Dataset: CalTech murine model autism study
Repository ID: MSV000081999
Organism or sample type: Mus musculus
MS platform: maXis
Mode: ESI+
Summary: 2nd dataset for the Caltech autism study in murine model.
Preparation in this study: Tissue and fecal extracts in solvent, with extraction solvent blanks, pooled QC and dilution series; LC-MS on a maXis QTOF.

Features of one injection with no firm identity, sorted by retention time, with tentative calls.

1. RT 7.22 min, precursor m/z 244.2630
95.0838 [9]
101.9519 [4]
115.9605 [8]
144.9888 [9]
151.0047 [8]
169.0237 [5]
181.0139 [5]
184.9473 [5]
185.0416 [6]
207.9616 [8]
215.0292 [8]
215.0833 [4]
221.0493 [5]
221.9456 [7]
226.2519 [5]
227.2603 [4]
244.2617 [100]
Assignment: Mass differences fit H2O to 226.2519. Ion formula probably C15H34NO+.

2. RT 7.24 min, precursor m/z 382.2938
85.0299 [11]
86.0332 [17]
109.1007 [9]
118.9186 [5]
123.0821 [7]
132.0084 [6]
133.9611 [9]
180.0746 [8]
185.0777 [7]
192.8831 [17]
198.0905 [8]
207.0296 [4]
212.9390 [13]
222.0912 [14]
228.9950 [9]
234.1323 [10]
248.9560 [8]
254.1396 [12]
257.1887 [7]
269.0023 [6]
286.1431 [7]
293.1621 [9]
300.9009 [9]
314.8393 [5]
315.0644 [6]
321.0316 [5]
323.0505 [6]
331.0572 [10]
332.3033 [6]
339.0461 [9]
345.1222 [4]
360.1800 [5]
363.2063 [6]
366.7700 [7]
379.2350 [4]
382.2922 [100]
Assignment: Ion formula probably C22H40NO4+. A better scan would help confirm this.

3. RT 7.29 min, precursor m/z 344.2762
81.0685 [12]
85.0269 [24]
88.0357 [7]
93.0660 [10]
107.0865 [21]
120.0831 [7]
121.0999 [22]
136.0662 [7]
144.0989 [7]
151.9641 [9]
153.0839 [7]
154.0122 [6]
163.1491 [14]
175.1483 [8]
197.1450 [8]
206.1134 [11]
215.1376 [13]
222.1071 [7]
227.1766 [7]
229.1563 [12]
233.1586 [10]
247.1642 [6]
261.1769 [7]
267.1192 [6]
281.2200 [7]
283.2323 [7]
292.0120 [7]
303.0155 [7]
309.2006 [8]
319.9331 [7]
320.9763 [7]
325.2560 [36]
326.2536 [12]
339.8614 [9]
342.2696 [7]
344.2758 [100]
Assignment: Ion formula probably C19H38NO4+. A better scan would help confirm this.

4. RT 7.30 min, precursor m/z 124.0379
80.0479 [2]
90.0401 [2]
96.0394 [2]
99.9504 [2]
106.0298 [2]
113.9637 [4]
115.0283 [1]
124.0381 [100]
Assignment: Mass differences fit CO2 to 80.0479. Ion formula probably C6H6NO2+. A better scan would help confirm this.

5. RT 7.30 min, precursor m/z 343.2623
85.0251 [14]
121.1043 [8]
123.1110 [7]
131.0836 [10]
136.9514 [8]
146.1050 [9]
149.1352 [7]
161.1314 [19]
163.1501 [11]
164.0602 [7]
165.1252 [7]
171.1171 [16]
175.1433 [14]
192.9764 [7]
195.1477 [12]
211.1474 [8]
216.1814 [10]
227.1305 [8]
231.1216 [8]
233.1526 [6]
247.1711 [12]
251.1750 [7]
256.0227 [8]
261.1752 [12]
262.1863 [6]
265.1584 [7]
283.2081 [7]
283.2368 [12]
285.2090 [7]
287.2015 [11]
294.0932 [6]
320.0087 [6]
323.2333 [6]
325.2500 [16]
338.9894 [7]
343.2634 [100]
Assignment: Mass differences fit H2O to 325.2500. The ion is C23H35O2+.

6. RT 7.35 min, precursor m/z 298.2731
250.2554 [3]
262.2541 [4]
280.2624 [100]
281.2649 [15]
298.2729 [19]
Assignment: Mass differences fit H2O to 280.2624. The ion is C18H36NO2+. A better scan would help confirm this.

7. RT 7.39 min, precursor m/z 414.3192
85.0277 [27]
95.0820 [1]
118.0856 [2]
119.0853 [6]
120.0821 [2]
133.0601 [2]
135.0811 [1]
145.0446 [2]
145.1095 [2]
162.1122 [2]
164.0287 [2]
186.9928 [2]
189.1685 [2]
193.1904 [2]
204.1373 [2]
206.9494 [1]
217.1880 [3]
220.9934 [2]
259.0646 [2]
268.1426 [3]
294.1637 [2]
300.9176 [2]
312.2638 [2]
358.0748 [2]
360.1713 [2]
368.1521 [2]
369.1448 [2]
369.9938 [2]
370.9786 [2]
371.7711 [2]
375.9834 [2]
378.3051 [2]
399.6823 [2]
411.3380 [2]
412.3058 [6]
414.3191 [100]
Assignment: Ion formula probably C23H44NO5+. Class: Fatty Acyls.

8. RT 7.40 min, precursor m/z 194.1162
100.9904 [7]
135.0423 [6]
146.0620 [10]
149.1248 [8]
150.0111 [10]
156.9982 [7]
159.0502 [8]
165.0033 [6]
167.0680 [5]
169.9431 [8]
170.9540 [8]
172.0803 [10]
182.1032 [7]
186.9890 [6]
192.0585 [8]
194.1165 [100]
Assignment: Mass differences fit C3H9N to 135.0423. Ion formula probably C11H16NO2+. A better scan would help confirm this.

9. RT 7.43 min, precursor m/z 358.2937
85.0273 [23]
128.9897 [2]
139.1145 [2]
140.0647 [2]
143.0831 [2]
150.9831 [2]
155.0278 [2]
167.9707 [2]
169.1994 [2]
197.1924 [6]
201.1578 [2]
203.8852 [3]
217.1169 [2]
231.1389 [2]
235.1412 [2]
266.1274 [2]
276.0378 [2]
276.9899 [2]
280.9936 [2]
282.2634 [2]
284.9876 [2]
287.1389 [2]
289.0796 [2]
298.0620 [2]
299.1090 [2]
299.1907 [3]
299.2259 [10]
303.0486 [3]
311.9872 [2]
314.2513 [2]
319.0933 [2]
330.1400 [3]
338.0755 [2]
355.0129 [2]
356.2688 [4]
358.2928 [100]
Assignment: Ion formula probably C20H40NO4+.

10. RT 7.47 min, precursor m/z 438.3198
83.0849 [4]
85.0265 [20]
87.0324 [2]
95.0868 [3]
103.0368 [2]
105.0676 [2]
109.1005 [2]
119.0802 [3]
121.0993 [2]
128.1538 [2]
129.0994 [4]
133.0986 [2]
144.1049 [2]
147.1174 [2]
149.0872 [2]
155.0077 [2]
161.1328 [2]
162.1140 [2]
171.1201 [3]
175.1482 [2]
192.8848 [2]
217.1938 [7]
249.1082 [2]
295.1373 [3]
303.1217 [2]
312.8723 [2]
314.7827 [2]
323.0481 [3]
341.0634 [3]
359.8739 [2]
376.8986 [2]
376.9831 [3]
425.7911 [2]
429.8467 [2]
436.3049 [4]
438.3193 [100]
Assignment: Peaks explained: 217.1938 C16H25+, 85.0265 C4H5O2+. Ion formula probably C25H44NO5+.

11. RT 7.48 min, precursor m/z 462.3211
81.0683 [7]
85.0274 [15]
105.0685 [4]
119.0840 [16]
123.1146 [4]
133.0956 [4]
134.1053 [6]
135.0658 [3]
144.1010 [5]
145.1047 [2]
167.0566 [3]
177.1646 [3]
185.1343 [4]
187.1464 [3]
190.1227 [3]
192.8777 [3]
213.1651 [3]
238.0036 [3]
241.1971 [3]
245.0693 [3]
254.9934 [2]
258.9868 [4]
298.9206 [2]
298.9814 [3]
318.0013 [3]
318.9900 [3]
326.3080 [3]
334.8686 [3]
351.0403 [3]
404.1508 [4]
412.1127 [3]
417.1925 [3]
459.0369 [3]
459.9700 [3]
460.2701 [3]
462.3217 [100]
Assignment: The ion is C27H44NO5+.

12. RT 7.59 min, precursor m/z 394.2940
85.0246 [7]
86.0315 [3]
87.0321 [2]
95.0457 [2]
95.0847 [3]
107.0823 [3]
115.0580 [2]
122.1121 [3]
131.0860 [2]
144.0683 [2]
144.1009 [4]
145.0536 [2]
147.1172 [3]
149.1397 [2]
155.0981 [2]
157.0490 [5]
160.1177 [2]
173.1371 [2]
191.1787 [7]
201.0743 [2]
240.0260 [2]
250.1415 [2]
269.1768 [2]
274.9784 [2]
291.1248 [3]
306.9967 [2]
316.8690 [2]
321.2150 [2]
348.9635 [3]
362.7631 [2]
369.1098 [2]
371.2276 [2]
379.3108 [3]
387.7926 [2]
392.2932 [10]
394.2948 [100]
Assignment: Ion formula probably C23H40NO4+. A better scan would help confirm this.

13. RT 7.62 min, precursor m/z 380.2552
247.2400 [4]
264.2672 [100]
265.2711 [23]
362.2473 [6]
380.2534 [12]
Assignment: The ion is C18H39NO5P+.

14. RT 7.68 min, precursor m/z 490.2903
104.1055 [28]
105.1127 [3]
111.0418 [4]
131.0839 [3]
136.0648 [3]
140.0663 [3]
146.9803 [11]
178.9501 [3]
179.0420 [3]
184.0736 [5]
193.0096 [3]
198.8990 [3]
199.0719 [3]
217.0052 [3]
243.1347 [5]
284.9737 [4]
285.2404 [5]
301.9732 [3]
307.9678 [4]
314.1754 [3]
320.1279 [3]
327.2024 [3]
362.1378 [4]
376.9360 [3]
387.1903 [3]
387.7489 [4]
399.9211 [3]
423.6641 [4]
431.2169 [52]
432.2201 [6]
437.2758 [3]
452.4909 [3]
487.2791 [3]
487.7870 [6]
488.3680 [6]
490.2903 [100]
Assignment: Mass differences fit C3H9N to 431.2169. Fragments: 431.2169 C19H37NaO7P+, 285.2404 C17H33O3+, 184.0736 C12H10NO+, 146.9803 C2H5NaO4P+, 111.0418 C4H8NaO2+, 104.1055 C5H14NO+. Likely the lipid LPC 14:0 (C22H46NO7P, [M+Na]+).

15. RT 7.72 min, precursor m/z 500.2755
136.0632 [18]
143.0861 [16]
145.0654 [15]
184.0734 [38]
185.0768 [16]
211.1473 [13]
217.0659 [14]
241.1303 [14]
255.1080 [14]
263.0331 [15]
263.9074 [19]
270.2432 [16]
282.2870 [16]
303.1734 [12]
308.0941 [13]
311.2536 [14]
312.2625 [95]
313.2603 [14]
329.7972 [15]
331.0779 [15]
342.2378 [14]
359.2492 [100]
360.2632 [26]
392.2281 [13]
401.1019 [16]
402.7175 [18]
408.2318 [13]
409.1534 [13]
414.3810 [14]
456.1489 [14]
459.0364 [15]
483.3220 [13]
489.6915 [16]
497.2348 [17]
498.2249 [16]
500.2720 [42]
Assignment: The ion is C25H43NO7P+. Class: Glycerophospholipids. A better scan would help confirm this.

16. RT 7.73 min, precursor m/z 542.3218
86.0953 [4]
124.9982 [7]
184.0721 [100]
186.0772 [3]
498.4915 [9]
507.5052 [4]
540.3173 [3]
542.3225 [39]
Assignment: Tentatively the lipid LPC 20:5 (C28H48NO7P, [M+H]+). A better scan would help confirm this.
